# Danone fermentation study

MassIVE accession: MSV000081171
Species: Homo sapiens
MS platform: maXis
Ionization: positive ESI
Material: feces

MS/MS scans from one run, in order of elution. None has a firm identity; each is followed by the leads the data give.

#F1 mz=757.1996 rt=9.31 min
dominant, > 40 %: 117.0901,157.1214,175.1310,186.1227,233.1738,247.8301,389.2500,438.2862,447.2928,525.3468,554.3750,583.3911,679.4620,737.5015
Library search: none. Formula: undetermined. Small ions: 157.1214 C9H17O2+, 117.0901 C6H13O2+.

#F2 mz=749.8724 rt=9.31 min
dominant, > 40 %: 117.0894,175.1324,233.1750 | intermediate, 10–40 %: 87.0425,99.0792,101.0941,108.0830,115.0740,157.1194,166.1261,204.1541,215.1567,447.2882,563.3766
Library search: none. Formula: undetermined.

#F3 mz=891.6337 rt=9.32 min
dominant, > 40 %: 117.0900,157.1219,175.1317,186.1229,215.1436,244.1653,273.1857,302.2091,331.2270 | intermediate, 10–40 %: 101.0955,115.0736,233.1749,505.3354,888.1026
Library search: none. Formula: undetermined. Small ions: 117.0900 C6H13O2+, 101.0955 C6H13O+.

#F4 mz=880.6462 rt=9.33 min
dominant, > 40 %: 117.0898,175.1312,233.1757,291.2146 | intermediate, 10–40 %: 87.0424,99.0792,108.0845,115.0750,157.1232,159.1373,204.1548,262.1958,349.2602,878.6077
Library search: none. Formula: undetermined. Small ions: 159.1373 C9H19O2+, 117.0898 C6H13O2+, 115.0750 C6H11O2+.

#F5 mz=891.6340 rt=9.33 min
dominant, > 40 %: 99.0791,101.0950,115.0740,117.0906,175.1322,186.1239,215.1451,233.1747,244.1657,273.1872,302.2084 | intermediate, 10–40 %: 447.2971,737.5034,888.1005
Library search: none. Formula: undetermined. Small ions: 117.0906 C6H13O2+, 101.0950 C6H13O+.

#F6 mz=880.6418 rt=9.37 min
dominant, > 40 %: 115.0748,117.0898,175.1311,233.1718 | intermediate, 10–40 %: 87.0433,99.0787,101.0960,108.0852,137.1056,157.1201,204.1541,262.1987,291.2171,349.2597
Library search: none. Formula: undetermined. Small ions: 117.0898 C6H13O2+, 115.0748 C6H11O2+, 87.0433 C4H7O2+.

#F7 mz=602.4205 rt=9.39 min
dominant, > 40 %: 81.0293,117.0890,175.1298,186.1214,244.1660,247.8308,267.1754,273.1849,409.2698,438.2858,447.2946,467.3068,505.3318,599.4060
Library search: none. Formula: undetermined.

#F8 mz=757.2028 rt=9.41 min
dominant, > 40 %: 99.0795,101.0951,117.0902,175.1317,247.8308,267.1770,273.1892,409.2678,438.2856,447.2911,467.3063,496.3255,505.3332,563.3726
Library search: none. Formula: undetermined. Small ions: 117.0902 C6H13O2+, 101.0951 C6H13O+, 99.0795 C6H11O+.

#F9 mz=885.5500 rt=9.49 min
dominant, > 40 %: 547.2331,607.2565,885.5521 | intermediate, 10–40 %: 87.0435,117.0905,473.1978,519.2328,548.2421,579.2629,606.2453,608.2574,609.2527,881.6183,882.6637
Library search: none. Formula: undetermined. Small ions: 117.0905 C6H13O2+, 87.0435 C4H7O2+.

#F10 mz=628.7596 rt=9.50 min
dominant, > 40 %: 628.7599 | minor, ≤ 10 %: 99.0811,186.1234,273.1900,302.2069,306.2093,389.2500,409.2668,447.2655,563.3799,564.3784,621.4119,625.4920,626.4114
Likely inorganic or metal-containing ion. A better scan would help confirm this. Confidence 0.77.

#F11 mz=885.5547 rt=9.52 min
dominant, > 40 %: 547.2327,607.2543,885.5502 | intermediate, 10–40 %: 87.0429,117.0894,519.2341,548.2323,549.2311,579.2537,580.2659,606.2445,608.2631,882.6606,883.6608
Ion C55H73N4O6+, likely [M+H]+ of C55H72N4O6; structure open.

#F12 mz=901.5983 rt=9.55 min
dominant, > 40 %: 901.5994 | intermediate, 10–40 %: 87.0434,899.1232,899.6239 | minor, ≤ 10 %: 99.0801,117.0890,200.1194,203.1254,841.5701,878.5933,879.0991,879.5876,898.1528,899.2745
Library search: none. Formula: undetermined. Small ions: 99.0801 C6H11O+, 87.0434 C4H7O2+.

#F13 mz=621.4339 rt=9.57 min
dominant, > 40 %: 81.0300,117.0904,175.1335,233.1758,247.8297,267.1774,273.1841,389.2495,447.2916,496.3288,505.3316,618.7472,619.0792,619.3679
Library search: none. Formula: undetermined. Small ions: 117.0904 C6H13O2+.

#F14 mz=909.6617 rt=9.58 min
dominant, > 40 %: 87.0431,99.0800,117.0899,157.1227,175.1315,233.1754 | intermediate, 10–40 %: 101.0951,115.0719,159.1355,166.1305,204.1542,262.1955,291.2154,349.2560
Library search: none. Formula: undetermined. Small ions: 117.0899 C6H13O2+, 101.0951 C6H13O+, 99.0800 C6H11O+, 87.0431 C4H7O2+.

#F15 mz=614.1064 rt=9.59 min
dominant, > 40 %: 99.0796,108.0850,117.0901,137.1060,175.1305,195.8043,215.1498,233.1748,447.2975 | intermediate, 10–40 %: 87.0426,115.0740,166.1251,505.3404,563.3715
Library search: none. Formula: undetermined. Small ions: 137.1060 C8H13N2+, 117.0901 C6H13O2+, 99.0796 C6H11O+.

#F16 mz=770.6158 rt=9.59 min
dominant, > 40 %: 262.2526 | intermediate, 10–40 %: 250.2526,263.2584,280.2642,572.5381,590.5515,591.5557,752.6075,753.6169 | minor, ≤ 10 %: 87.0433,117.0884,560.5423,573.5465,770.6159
Tentative composition C44H84NO9+. A better scan would help confirm this.

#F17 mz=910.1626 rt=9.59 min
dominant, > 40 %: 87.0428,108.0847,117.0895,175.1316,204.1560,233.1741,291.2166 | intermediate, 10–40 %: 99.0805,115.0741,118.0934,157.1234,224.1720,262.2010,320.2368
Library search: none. Formula: undetermined. Small ions: 115.0741 C6H11O2+, 87.0428 C4H7O2+.

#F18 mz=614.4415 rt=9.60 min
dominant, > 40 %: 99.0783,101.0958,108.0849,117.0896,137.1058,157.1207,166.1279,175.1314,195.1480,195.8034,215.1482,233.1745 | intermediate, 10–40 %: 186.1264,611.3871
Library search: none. Formula: undetermined. Small ions: 137.1058 C8H13N2+, 101.0958 C6H13O+.

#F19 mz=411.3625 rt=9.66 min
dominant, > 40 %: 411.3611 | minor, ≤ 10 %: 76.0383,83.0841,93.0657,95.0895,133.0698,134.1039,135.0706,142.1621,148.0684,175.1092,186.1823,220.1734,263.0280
Tentative composition C29H47O+. A better scan would help confirm this.

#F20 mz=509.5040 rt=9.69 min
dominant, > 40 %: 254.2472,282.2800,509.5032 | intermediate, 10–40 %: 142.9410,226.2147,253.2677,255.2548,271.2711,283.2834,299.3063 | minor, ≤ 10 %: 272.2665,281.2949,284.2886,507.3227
The ion is C32H65N2O2+. A better scan would help confirm this.

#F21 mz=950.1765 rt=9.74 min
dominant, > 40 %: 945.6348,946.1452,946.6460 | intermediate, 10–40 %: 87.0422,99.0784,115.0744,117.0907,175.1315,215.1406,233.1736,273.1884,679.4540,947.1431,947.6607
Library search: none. Formula: undetermined. Small ions: 117.0907 C6H13O2+, 115.0744 C6H11O2+.

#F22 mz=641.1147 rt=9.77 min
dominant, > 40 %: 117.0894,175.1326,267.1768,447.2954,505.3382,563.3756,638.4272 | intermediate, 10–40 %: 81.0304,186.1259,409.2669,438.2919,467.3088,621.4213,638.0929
Tentative composition C30H25O16+. A better scan would help confirm this. Much of the strong signal is not assigned to this ion.

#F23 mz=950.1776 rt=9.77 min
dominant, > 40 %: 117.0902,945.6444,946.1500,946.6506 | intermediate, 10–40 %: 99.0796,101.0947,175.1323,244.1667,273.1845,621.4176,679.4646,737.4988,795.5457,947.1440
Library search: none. Formula: undetermined. Small ions: 117.0902 C6H13O2+, 99.0796 C6H11O+.

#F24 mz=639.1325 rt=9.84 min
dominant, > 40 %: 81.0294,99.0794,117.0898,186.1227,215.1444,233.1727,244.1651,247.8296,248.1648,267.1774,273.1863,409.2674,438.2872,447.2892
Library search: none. Formula: undetermined. Small ions: 117.0898 C6H13O2+, 99.0794 C6H11O+.

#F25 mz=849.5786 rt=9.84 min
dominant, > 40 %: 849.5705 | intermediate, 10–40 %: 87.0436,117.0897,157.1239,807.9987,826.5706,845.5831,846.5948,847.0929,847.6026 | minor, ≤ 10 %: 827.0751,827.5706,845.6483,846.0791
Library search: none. Formula: undetermined. Small ions: 117.0897 C6H13O2+, 87.0436 C4H7O2+.

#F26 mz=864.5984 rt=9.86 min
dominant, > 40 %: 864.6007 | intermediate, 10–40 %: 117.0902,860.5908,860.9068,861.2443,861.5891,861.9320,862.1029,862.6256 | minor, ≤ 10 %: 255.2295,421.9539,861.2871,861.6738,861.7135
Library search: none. Formula: undetermined. Small ions: 117.0902 C6H13O2+.

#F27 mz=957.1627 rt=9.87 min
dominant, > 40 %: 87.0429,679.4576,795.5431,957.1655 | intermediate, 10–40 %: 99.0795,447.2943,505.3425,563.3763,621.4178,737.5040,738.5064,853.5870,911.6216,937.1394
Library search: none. Formula: undetermined. Small ions: 99.0795 C6H11O+, 87.0429 C4H7O2+.

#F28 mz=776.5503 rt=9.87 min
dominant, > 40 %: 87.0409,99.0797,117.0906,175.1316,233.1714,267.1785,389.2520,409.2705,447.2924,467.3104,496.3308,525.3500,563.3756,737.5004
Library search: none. Formula: undetermined. Small ions: 117.0906 C6H13O2+, 99.0797 C6H11O+.

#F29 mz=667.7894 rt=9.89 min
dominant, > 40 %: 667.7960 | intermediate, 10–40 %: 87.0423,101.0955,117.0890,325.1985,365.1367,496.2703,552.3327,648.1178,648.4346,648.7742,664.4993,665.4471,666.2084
Likely inorganic or metal-containing ion. A better scan would help confirm this. Confidence 0.74.
